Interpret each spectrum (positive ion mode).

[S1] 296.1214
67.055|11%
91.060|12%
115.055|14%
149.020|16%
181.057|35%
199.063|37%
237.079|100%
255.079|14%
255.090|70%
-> By mass alone: 115.055 C9H7+, 67.055 C5H7+. Observed at 1108 s.

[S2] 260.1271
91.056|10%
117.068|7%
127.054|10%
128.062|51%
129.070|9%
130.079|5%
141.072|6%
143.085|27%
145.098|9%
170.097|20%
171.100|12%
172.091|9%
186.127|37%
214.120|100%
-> Ion C15H18NO3+, likely [M+H]+ of C15H17NO3; structure open. (p = 0.95). Observed at 1109 s.
Peak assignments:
- 127.054 = C10H7+
- 129.070 = C10H9+
- 143.085 = C11H11+
- 170.097 = C12H12N+ (C3H6O3 lost)
- 186.127 = C13H16N+ (C2H2O3 lost)

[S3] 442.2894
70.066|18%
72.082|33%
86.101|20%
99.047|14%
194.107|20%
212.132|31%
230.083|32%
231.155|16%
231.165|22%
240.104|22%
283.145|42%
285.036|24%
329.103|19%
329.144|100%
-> By mass alone: 72.082 C4H10N+, 70.066 C4H8N+. Often a marker: 70.066 (proline immonium); isomers are possible. Observed at 1110 s.

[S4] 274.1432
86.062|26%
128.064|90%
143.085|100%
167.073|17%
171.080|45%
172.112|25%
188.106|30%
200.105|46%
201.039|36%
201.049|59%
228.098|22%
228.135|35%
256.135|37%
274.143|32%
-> Ion formula C16H20NO3+; adduct and structure open. A better scan would help confirm this. Observed at 1110 s.

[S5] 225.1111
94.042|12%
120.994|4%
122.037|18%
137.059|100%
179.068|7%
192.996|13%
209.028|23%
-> Tentatively ethyl 3-(4-hydroxy-3-methoxyphenyl)propanoate, CCOC(=O)CCc1ccc(O)c(OC)c1 (C12H16O4, [M+H]+). (p = 0.65). Observed at 1112 s.
Possible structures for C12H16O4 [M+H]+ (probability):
- ethyl 3-(4-hydroxy-3-methoxyphenyl)propanoate, CCOC(=O)CCc1ccc(O)c(OC)c1, p=0.65
- none of these, p=0.35
Peak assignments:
- 137.059 = C8H9O2+ (C4H8O2 lost)

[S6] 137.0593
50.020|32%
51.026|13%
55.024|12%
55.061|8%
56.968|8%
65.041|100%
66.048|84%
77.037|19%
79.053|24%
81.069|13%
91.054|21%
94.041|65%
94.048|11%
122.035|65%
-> Ion formula C8H9O2+; adduct and structure open. May be an in-source fragment. Much of the strong signal is not assigned to this ion. Observed at 1113 s.

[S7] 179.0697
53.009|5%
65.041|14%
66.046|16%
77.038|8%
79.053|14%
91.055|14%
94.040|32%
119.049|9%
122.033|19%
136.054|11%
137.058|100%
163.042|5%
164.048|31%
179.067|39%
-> Ion C10H11O3+, likely [M+H]+ of C10H10O3; structure open. Observed at 1113 s.

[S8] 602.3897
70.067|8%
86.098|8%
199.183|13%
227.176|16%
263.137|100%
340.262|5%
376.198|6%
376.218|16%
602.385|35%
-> Ion C32H52N5O6+, likely [M+H]+ of C32H51N5O6; structure open. (p = 0.83). Observed at 1113 s.
Peak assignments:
- 227.176 = C12H23N2O2+
- 376.198 = C18H26N5O4+
- 376.218 = C15H30N5O6+
- 602.385 = C32H52N5O6+ (precursor)

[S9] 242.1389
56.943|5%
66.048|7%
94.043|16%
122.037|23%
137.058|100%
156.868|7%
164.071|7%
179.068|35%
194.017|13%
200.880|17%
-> Ion formula C12H20NO4+; adduct and structure open. Another ion of the same compound would help confirm this. Observed at 1114 s.

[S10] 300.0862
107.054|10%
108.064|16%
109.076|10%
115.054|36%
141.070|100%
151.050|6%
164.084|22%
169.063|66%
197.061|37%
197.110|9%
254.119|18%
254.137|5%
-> By mass alone: 141.070 C11H9+, 115.054 C9H7+, 109.076 C6H9N2+. Observed at 1114 s.

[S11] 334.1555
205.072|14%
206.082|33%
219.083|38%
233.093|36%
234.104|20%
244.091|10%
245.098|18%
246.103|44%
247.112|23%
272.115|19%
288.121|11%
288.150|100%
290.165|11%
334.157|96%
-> Tentatively Pefloxacin, CCn1cc(C(=O)O)c(=O)c2cc(F)c(N3CCN(C)CC3)cc21 (C17H20FN3O3, [M+H]+). (p = 0.56). Observed at 1114 s.
Possible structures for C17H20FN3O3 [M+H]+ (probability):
- Pefloxacin, CCn1cc(C(=O)O)c(=O)c2cc(F)c(N3CCN(C)CC3)cc21, p=0.56
- none of these, p=0.44
Peak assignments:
- 206.082 = C11H12NO3+
- 219.083 = C13H12FO2+
- 233.093 = C12H13N2O3+
- 245.098 = C15H14FO2+ (C2H7N3O lost)
- 288.150 = C16H19FN3O+ (CH2O2 lost)
- 290.165 = C16H21FN3O+ (CO2 lost)
- 334.157 = C17H21FN3O3+ (precursor)

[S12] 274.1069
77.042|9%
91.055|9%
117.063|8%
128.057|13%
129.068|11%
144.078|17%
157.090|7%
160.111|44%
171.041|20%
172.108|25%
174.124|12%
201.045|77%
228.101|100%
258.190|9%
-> Ion C15H16NO4+, likely [M+H]+ of C15H15NO4; structure open. (p = 0.82). Observed at 1115 s.
Peak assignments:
- 91.055 = C7H7+
- 160.111 = C11H14N+
- 228.101 = C14H14NO2+ (CH2O2 lost)

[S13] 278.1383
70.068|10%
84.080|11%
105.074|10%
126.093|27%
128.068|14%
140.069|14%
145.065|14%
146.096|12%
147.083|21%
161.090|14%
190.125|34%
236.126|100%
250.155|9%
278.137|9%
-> Precursor loses C5H8O4 to 146.096. By mass alone: 146.096 C10H12N+, 84.080 C5H10N+. Observed at 1115 s.

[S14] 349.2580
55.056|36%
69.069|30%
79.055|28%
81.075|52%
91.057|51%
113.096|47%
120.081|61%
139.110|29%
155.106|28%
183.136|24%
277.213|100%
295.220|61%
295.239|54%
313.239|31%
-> Precursor loses 2 H2O to 313.239. By mass alone: 120.081 C8H10N+, 79.055 C6H7+, 69.069 C5H9+. Often a marker: 120.081 (phenylalanine immonium); isomers are possible. Observed at 1115 s.

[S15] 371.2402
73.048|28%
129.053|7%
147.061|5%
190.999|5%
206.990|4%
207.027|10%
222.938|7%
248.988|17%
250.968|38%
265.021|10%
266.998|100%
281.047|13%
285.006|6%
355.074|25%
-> Likely siloxane background ion. (p = 0.95). Observed at 1116 s.

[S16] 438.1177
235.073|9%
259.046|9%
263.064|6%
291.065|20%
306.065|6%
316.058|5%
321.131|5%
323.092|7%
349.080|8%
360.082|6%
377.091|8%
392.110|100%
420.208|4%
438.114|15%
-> Formula candidates: C15H24N3O10S+ 0.18. Observed at 1116 s.

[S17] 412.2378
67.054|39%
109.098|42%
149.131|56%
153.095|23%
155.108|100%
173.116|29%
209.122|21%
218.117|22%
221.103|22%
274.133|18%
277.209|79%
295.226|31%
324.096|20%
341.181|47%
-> By mass alone: 155.108 C9H15O2+, 67.054 C5H7+. Observed at 1119 s.

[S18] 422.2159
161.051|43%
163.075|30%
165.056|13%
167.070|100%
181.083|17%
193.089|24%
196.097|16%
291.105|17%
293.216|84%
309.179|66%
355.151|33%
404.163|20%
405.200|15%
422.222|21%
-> Ion formula probably C22H32NO7+. (p = 0.55). Observed at 1119 s.
Peak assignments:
- 163.075 = C10H11O2+
- 165.056 = C9H9O3+
- 167.070 = C9H11O3+
- 196.097 = C10H14NO3+
- 422.222 = C22H32NO7+ (precursor)

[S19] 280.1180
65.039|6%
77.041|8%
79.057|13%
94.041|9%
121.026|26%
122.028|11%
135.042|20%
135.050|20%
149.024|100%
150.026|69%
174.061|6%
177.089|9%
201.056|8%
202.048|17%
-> Ion C14H18NO5+, likely [M+H]+ of C14H17NO5; structure open. Much of the strong signal is not assigned to this ion. Observed at 1121 s.

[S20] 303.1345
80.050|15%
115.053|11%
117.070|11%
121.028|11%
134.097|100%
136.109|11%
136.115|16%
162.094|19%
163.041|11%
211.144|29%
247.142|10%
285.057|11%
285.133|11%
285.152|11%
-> By mass alone: 134.097 C9H12N+, 117.070 C9H9+, 80.050 C5H6N+. Formula candidates: C16H19N2O4+ 0.22. Observed at 1122 s.

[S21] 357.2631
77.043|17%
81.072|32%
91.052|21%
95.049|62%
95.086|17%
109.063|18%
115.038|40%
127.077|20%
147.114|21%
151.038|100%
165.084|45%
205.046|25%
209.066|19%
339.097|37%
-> Ion formula probably C20H37O5+. Observed at 1124 s.

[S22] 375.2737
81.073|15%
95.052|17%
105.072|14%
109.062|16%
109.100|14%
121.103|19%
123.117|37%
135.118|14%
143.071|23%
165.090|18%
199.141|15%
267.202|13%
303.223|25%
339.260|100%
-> By mass alone: 123.117 C9H15+. Observed at 1124 s.

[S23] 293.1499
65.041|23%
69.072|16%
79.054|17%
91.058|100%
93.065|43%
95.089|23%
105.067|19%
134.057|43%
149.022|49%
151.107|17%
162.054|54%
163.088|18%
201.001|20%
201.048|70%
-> By mass alone: 79.054 C6H7+. Observed at 1126 s.

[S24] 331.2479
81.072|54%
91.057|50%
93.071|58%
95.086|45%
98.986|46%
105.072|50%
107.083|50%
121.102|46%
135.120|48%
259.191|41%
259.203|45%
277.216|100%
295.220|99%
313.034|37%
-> Precursor loses 3 H2O to 277.216. By mass alone: 121.102 C9H13+, 95.086 C7H11+. Observed at 1128 s.

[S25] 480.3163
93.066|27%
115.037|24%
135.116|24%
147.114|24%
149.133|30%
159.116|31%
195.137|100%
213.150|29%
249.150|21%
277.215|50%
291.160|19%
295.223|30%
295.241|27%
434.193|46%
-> Ion formula probably C23H46NO9+. The call may need more than this one scan. Observed at 1128 s.

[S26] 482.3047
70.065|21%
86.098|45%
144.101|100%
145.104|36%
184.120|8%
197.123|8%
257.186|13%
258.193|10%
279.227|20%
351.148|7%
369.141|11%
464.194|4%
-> Precursor loses C8H13NO5 to 279.227. By mass alone: 86.098 C5H12N+, 70.065 C4H8N+. Often a marker: 86.098 (leucine or isoleucine immonium), 70.065 (proline immonium); isomers are possible. Observed at 1129 s.

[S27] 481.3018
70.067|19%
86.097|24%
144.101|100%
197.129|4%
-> Ion formula probably C24H41N4O6+. (p = 0.64). Observed at 1130 s.
Peak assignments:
- 86.097 = C5H12N+
- 197.129 = C10H17N2O2+

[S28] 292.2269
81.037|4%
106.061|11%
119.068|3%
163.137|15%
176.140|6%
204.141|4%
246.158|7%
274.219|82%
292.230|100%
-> Ion C18H30NO2+, likely [M+H]+ of C18H29NO2; structure open. A better scan would help confirm this. (p = 0.86). Observed at 1131 s.
Peak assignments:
- 274.219 = C18H28NO+ (H2O lost)
- 292.230 = C18H30NO2+ (precursor)

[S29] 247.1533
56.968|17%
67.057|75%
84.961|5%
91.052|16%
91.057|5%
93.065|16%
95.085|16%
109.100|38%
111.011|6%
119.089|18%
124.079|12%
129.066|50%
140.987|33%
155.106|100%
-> Ion formula probably C12H23O5+. Much of the strong signal is not assigned to this ion. Observed at 1132 s.

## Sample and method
Source given for the study: vinegar
Instrument: Agilent 5977B,  TripleTOF5600
Sample: material: commercial vinegar
Study: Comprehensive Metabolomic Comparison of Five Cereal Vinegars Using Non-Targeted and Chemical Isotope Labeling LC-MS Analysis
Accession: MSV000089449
